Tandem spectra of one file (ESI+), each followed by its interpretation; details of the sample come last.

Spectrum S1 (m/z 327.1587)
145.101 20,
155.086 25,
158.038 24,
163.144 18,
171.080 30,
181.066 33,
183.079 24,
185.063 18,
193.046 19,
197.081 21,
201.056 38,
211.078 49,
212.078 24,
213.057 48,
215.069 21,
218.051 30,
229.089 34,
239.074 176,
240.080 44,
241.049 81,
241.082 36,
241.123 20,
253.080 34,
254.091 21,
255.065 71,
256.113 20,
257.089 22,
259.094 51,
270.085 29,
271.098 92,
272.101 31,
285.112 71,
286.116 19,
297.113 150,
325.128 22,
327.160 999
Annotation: The ion is C20H23O4+. This scan alone may not settle the call. It comes off at 495 s.

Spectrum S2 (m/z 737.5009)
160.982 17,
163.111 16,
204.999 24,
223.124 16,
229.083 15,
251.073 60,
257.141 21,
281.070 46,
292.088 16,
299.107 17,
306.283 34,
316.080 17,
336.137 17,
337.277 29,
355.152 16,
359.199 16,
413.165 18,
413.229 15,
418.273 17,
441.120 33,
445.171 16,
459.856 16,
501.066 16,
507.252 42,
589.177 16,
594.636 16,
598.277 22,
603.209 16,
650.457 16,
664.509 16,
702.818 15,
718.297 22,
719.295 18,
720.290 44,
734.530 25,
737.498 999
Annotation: Ion formula probably C36H74NaO13+. This ion alone may not settle the call. It comes off at 497 s.

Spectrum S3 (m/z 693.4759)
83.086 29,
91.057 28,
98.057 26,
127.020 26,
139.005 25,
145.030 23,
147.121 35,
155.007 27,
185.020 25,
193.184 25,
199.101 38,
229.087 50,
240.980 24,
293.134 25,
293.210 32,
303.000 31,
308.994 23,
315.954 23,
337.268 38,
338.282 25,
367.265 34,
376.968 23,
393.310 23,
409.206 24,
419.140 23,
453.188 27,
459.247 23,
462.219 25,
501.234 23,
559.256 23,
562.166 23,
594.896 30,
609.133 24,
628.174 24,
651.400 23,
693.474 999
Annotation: Ion formula probably C34H70NaO12+. This ion alone may not settle the call. It comes off at 498 s.

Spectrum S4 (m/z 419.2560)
85.101 29,
98.984 172 [H4O4P+],
124.081 30,
131.001 28,
133.099 35,
136.999 36,
137.058 26,
137.135 30,
155.010 240 [C3H8O5P+],
171.081 30,
183.041 999 [C5H12O5P+],
184.039 33,
193.042 31,
199.096 28,
219.209 26,
222.098 32,
229.082 43 [C7H18O6P+],
237.220 124 [C16H29O+],
241.051 36,
267.100 26,
281.021 26,
320.075 30,
328.062 74,
339.315 26,
346.068 67,
361.097 113,
371.072 51,
374.066 37,
389.012 65,
389.086 355,
390.095 86,
396.104 28,
401.122 65,
404.102 78,
405.119 70,
419.257 96 [C21H40O6P+ precursor]
Annotation: Ion formula probably C21H40O6P+. This scan alone may not settle the call. Estimated probability 0.73. It comes off at 501 s.
Chance of each structure for C21H39O6P [M+H]+: CPA(18:1(9Z)/0:0), CCCCCCCCC=CCCCCCCCC(=O)OCC1COP(=O)(O)O1 0.19 | CPA(18:1(11Z)/0:0), CCCCCCC=CCCCCCCCCCC(=O)OCC1COP(=O)(O)O1 0.08 | CCCCCCCCC=CCCCCCCCC(=O)OC1COP(=O)(O)OC1 0.03 | something else 0.70

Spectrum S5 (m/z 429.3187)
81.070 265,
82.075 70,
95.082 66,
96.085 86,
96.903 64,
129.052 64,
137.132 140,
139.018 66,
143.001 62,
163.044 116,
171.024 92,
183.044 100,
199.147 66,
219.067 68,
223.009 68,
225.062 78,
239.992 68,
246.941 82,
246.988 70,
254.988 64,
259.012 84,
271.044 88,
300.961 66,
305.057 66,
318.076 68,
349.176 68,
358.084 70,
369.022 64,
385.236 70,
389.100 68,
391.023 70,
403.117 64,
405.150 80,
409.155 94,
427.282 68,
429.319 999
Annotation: By mass alone: 137.132 C10H17+, 81.070 C6H9+. It comes off at 502 s.

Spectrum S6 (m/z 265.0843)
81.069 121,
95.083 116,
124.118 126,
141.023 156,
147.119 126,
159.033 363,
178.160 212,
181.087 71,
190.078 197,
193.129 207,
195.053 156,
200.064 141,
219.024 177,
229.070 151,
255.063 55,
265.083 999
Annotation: Ion formula probably C15H14NaO3+. This ion alone may not settle the call. Some main peaks are unassigned, so the spectrum may be mixed. It comes off at 502 s.

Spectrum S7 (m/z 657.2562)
165.058 263 [C12H7N+•],
181.123 171,
197.044 184 [C9H9O5+],
230.060 193,
243.045 171,
341.153 237 [C24H21O2+],
345.016 223,
403.185 329 [C21H27N2O6+],
408.124 188 [C26H18NO4+],
426.156 219 [C23H24NO7+],
432.132 188 [C27H18N3O3+],
435.213 289,
441.184 210 [C32H25O2+],
443.130 175 [C21H21N3O8+•],
464.221 175 [C31H30NO3+],
467.173 180,
481.135 267 [C23H21N4O8+],
481.188 272,
498.173 232,
499.153 280 [C33H23O5+],
513.156 184 [C30H25O8+],
517.219 180,
535.244 237,
536.235 232,
540.713 237,
569.246 302,
595.156 180,
597.234 999 [C33H33N4O7+ loss of C2H4O2],
598.241 626,
599.235 197 [C34H35N2O8+ loss of CH2N2O],
600.261 241,
611.248 184 [C34H35N4O7+ loss of CH2O2],
654.299 811,
654.340 263,
655.312 539,
657.255 644 [C35H37N4O9+ precursor]
Annotation: Ion formula probably C35H37N4O9+. This scan alone may not settle the call. Estimated probability 0.88. It comes off at 506 s.

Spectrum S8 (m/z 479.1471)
97.102 52 [C7H13+],
136.051 41,
137.095 45 [C9H13O+],
164.082 38,
181.123 43,
193.152 52,
203.912 37,
210.093 38,
216.072 40,
217.046 48 [C10H10NaO4+],
220.932 44,
226.909 44,
229.094 121,
251.068 999 [C14H12NaO3+],
252.075 139 [C14H13NaO3+•],
266.072 57,
269.078 193 [C14H14NaO4+],
270.079 40,
273.098 44,
275.075 59,
293.118 49 [C19H17O3+],
299.169 38,
303.010 37,
313.069 45,
337.273 89,
351.282 62,
372.101 43,
377.104 40,
380.080 40,
403.196 45,
415.125 39,
431.097 38,
449.023 44,
464.367 46,
471.148 55,
477.319 61
Annotation: Ion formula probably C28H24NaO6+. This scan alone may not settle the call. Estimated probability 0.78. It comes off at 506 s.

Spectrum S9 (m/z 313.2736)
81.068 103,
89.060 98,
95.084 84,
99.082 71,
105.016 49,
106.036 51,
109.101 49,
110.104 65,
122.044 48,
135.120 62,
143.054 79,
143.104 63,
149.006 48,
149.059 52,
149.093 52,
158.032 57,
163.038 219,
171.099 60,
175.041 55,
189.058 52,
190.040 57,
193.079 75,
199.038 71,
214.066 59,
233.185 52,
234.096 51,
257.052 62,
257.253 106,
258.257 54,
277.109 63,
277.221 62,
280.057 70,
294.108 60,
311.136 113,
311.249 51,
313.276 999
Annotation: By mass alone: 109.101 C8H13+, 89.060 C4H9O2+. Often a marker: 89.060 (polyethylene glycol unit); isomers are possible. It comes off at 508 s.

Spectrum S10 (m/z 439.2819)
85.101 25,
127.017 29,
155.008 27,
183.042 119 [C5H12O5P+],
201.053 36,
313.274 999 [C19H37O3+],
314.278 187,
315.280 25,
421.275 25
Annotation: Tentatively CCCCCCCCCCCCCCCC(=O)OCC(O)COP(=O)(O)OCC or a related isomer (C21H43O7P, [M+H]+). Estimated probability 0.66. It comes off at 509 s.
Chance of each structure for C21H43O7P [M+H]+: CCCCCCCCCCCCCCCC(=O)OCC(O)COP(=O)(O)OCC 0.66 | CCCCCCCCCCCCCCCC(=O)OCC(O)COP(=O)(OC)OC 0.07 | something else 0.27

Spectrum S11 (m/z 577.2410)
153.090 77,
188.080 49,
253.114 45,
263.062 50,
271.060 58 [C15H11O5+],
272.062 46,
281.078 55 [C15H14NaO4+],
290.061 47,
313.275 43,
317.116 53 [C21H17O3+],
321.143 63,
333.197 56,
345.259 50,
346.248 86,
349.140 221 [C20H22NaO4+],
350.144 153,
351.241 43,
399.107 74 [C21H19O8+],
411.064 122,
422.164 49,
423.113 104,
426.097 93,
428.830 46,
441.117 843,
441.187 52 [C23H30NaO7+],
442.122 292,
443.131 48,
453.111 45,
453.154 101 [C25H25O8+],
467.157 53,
482.140 46,
495.203 50 [C28H31O8+ loss of C3H7NaO],
520.207 48,
561.224 48,
564.506 52,
577.243 999 [C31H38NaO9+ precursor]
Annotation: Ion formula probably C31H38NaO9+. Estimated probability 0.83. It comes off at 511 s.

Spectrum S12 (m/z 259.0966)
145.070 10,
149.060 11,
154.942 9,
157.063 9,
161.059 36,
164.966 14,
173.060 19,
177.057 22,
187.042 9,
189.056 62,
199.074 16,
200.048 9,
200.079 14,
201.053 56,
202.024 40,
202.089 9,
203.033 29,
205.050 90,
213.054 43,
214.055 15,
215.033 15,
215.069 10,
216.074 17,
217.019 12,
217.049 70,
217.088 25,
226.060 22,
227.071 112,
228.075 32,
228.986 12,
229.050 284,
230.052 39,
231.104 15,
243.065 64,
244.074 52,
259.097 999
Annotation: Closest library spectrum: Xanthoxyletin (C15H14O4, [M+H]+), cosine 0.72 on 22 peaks; too weak to name it. Candidate ion formulas, none certain: C15H15O4+ (score 0.92, explains 49%). If right, neutral C15H14O4, [M+H]+. If C15H15O4+: main product ions: 243.065 C14H11O4+, 229.050 C13H9O4+, 227.071 C14H11O3+, 217.049 C12H9O4+, 215.033 C12H7O4+, 213.054 C13H9O3+, 205.050 C11H9O4+, 199.074 C13H11O2+, 173.060 C11H9O2+, 161.059 C10H9O2+. Neutral losses: CH4O to 227.071, C3H6 to 217.049, C2H6O to 213.054, C4H8 to 203.033. It comes off at 513 s.

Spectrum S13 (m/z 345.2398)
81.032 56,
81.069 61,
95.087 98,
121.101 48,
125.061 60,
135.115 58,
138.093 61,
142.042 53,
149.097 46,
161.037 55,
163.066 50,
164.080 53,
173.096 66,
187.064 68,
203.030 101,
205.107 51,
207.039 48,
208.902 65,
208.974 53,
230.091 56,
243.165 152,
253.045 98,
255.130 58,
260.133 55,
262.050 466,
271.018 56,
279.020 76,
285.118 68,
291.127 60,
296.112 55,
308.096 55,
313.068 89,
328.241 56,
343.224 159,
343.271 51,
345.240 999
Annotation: Ion formula probably C20H34NaO3+. This scan alone may not settle the call. It comes off at 513 s.

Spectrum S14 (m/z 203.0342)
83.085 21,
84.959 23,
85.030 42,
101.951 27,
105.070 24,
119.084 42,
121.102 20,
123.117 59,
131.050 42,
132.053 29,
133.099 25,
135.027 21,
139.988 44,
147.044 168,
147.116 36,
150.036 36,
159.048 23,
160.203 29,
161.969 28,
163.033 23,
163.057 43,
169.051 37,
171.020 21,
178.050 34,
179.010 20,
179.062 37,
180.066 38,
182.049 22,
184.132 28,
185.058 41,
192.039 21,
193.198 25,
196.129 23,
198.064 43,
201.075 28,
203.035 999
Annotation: Ion formula probably C11H7O4+. It comes off at 516 s.

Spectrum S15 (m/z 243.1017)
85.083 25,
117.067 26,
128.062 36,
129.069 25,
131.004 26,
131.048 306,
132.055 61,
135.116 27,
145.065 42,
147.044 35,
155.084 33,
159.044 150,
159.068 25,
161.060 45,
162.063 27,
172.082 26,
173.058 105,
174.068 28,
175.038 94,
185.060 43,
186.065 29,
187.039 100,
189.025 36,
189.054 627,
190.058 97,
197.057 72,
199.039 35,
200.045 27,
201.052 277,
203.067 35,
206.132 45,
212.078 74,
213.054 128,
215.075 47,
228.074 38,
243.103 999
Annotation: Neutral losses: C4H8 to 187.039. It comes off at 517 s.

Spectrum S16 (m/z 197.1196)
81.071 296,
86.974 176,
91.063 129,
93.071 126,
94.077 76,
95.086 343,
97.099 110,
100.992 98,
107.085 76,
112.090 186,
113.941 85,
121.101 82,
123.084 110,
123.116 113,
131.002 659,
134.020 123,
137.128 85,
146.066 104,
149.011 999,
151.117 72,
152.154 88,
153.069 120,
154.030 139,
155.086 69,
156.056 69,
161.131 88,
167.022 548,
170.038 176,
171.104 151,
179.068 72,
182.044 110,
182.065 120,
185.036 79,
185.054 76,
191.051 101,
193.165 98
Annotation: By mass alone: 155.086 C12H11+, 121.101 C9H13+, 93.071 C7H9+. It comes off at 518 s.

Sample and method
Organism or sample type: Citrus sinensis
Instrument: maXis 4G
Preparation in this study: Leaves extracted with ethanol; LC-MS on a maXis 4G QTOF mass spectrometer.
Material: leaf
Extract: ethanol
Method: maXis 4G LC-MS
Title: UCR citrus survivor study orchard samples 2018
